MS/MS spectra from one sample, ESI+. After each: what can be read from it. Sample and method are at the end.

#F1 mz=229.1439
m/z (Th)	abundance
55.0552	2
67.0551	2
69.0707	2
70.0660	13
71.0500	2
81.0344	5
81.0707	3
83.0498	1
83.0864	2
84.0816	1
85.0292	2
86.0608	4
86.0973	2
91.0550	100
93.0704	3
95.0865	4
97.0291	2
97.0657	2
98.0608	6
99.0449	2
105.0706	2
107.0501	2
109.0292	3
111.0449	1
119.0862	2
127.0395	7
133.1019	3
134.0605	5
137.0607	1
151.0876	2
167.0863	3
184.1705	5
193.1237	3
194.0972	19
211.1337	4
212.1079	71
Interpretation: Fragments with one fitting formula: 127.0395 C6H7O3+, 81.0344 C5H5O+. Formula: undetermined. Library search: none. Elutes at 8.7 min.

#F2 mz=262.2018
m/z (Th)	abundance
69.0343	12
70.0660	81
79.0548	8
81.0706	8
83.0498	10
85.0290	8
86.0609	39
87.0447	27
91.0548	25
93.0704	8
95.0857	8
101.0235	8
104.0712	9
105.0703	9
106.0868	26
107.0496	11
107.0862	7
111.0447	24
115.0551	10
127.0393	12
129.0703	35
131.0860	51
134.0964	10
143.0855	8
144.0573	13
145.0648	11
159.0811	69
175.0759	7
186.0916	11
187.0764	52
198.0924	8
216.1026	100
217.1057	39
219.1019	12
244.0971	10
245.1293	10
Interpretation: Best ion formula, uncertain: C13H28NO4+. The call may need more than this one scan. (p = 0.53). Elutes at 8.7 min.

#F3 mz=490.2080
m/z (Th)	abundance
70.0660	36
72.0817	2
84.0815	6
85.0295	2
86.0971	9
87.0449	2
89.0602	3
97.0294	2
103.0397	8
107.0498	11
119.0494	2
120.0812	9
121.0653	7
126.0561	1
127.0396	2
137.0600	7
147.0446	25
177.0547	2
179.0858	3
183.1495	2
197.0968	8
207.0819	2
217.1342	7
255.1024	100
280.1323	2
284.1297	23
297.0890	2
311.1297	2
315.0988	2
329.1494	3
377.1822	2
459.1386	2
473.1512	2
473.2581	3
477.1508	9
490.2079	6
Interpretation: Best ion formula, uncertain: C25H32NO9+. This scan alone may not settle the call. (p = 0.77). Elutes at 8.7 min.

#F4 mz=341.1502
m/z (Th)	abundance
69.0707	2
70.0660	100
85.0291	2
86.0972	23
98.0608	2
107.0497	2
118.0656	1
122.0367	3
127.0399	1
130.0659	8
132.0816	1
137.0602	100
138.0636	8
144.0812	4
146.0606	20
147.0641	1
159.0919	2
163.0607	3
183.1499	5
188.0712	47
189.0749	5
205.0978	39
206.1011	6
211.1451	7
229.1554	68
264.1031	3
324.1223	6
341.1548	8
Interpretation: Fragment formulas: 188.0712 C11H10NO2+, 137.0602 C8H9O2+, 70.0660 C4H8N+. Likely COc1cc(CNC(Cc2c[nH]c3ccccc23)C(=O)O)ccc1O or a close isomer (C19H20N2O4, [M+H]+). Likely class: Carboxylic acids and derivatives. (p = 0.87). Elutes at 8.7 min.
Chance of each structure for C19H20N2O4 [M+H]+: COc1cc(CNC(Cc2c[nH]c3ccccc23)C(=O)O)ccc1O (0.42); COc1ccc(CNC(Cc2c[nH]c3ccccc23)C(=O)O)cc1O (in silico) (0.03); other (0.55)

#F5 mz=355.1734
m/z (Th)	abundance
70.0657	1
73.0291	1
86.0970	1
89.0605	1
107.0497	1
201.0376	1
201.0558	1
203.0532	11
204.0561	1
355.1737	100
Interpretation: Fragments with one fitting formula: 89.0605 C4H9O2+, 86.0970 C5H12N+, 73.0291 C3H5O2+. Formula: undetermined. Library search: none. Elutes at 8.7 min.

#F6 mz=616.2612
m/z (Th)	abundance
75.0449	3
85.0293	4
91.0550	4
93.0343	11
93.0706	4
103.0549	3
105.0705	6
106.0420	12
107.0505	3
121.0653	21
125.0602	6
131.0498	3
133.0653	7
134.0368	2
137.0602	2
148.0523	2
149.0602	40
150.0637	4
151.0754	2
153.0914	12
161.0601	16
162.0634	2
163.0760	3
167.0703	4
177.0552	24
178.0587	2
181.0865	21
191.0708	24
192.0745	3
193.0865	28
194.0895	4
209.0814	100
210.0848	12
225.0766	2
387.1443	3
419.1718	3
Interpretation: [M+NH4]+ of C28H38O14; a weak lead is COc1cc(C=CCO)cc(OC)c1OC(CO)C(O)c1cc(OC)c(OC2OC(CO)C(O)C(O)C2O)c(OC)c1 or something close to it. (p = 0.52). Elutes at 8.7 min.

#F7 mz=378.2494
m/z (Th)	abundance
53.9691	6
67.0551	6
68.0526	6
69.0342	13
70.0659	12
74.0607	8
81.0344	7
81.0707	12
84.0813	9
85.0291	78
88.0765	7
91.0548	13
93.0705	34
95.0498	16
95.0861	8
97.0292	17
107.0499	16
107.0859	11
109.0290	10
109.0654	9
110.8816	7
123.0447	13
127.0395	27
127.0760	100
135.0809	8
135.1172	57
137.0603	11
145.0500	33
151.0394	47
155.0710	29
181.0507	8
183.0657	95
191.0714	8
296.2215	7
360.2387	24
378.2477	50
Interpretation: Fragments with one fitting formula: 135.1172 C10H15+, 127.0760 C7H11O2+, 85.0291 C4H5O2+. Formula: undetermined. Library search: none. Elutes at 8.7 min.

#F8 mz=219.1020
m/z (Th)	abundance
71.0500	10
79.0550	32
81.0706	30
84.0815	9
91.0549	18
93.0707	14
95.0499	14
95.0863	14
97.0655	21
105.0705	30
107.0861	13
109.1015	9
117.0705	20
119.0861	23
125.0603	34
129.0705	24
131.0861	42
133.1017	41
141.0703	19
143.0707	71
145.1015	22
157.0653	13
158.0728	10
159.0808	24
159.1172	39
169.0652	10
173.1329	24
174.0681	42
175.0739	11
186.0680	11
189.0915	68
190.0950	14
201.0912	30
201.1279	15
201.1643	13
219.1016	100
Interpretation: Precursor loses H2O to 201.0912, CH2O to 189.0915, C2H4O2 to 159.0808, C3H2O3 to 133.1017. Fragments with one fitting formula: 133.1017 C10H13+, 131.0861 C10H11+, 125.0603 C7H9O2+. Formula: undetermined. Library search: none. Elutes at 8.7 min.

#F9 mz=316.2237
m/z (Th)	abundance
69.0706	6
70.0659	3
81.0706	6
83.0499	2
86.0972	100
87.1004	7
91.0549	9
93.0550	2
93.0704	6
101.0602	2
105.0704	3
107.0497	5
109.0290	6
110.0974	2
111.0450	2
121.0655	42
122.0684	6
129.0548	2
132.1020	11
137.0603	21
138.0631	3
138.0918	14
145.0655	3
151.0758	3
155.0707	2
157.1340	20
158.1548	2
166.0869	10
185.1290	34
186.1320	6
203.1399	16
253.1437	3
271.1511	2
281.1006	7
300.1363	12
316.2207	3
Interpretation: C15H30N3O4+; most likely C15H29N3O4 as [M+H]+. No structure assigned. This scan alone may not settle the call. (p = 0.93). Elutes at 8.7 min.
Chance of each structure for C15H29N3O4 [M+H]+: Leu-Ala-Leu, CC(C)CC(N)C(=O)NC(C)C(=O)NC(CC(C)C)C(=O)O (0.12); other (0.88)

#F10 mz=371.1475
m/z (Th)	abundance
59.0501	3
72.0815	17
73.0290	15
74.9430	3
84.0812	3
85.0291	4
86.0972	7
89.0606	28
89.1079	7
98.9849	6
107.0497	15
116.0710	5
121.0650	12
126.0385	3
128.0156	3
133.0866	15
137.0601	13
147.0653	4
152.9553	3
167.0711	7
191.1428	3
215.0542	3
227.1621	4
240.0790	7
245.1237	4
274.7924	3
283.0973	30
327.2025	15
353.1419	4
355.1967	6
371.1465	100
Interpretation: Fragments with one fitting formula: 107.0497 C7H7O+, 89.0606 C4H9O2+, 72.0815 C4H10N+. Commonly read as 89.0606 (polyethylene glycol unit), though other structures fit. Formula: undetermined. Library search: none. Elutes at 8.7 min.

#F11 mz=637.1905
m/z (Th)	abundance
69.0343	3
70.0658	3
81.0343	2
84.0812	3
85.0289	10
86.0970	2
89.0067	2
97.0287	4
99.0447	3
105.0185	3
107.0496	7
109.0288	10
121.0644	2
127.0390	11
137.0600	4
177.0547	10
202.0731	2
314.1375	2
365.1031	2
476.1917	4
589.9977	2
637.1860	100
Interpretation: Fragments with one fitting formula: 109.0288 C6H5O2+, 107.0496 C7H7O+, 85.0289 C4H5O2+. Formula: undetermined. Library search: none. Elutes at 8.7 min.

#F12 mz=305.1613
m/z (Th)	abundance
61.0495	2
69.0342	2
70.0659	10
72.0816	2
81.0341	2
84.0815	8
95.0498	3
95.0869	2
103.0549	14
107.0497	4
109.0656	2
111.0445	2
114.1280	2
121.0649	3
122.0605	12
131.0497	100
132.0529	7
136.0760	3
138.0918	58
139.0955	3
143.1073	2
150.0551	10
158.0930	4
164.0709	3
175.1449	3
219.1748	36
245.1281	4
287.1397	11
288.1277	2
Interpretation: Candidate ion formulas, none certain: C15H21N4O3+ (75% of fragment height). Top candidate: [M+H]+ of C15H20N4O3. Under C15H21N4O3+: assigned ions: 138.0918 C8H12NO+, 131.0497 C9H7O+, 103.0549 C8H7+. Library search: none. Elutes at 8.7 min.

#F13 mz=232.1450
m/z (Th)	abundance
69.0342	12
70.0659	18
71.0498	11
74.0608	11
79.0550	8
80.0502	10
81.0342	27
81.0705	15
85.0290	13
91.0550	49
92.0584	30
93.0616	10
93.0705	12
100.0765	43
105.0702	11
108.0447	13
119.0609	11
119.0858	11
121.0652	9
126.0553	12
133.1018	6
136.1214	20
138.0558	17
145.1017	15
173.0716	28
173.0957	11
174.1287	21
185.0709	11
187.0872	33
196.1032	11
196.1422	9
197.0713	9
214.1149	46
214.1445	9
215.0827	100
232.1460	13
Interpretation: Precursor loses C2H7N to 187.0872, C3H9N to 173.0716. Fragments with one fitting formula: 173.0716 C10H9N2O+, 100.0765 C5H10NO+, 91.0550 C7H7+. Commonly read as 91.0550 (benzyl or tropylium), though other structures fit. Formula: undetermined. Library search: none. Elutes at 8.7 min.

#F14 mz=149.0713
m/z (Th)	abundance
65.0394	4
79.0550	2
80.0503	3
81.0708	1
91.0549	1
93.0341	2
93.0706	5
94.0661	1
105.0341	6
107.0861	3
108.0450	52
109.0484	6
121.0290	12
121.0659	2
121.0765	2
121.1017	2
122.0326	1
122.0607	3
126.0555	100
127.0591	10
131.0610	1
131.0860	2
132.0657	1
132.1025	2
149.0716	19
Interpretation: Main product ions: 108.0450 C6H6NO+, 105.0341 C7H5O+, 93.0706 C7H9+. Best ion formula, uncertain: C8H9N2O+. Some main peaks are unassigned, so the spectrum may be mixed. Elutes at 8.7 min.

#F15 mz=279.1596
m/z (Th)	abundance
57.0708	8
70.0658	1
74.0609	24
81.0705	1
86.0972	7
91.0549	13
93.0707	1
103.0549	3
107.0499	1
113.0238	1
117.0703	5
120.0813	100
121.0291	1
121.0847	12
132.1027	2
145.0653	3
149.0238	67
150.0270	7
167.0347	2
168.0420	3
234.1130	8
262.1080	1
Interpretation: Fragments with one fitting formula: 149.0238 C8H5O3+, 120.0813 C8H10N+, 74.0609 C3H8NO+. Commonly read as 149.0238 (phthalate), 120.0813 (phenylalanine immonium), though other structures fit. Formula: undetermined. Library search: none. Elutes at 8.7 min.

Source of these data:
Sample origin: Cyrtopodium glutiniferum
MS platform: Q Exactive Plus
Preparation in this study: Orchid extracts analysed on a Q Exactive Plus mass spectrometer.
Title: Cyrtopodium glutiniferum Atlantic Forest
